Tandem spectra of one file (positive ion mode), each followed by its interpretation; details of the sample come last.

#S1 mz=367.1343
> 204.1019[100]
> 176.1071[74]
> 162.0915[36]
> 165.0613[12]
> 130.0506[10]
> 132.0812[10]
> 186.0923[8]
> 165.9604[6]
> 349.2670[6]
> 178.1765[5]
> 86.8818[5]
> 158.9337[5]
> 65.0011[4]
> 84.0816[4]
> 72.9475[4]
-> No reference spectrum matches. Formula: undetermined. Low-mass fragments fit 132.0812 C9H10N+. Retention time: 1786 s.

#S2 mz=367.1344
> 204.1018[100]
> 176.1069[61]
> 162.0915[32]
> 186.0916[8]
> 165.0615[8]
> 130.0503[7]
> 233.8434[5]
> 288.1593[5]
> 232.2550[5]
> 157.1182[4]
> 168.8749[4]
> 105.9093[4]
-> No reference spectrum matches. Formula: undetermined. Retention time: 1785 s.

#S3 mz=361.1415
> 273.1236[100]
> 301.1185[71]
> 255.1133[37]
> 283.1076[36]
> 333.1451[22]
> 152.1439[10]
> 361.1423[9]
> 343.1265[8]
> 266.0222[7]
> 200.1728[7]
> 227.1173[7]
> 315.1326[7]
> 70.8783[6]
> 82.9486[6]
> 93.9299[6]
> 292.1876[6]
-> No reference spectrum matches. Formula: undetermined. Low-mass fragments fit 152.1439 C10H18N+. Retention time: 1786 s.

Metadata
Organism or sample type: Streptomyces coelicolor
Acquired on: Diones UltiMate 3000
Study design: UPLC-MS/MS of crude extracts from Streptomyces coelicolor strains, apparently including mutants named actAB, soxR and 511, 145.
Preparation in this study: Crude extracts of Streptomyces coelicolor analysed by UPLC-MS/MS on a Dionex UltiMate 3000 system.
Project: Streptomyces data August 2019
Repository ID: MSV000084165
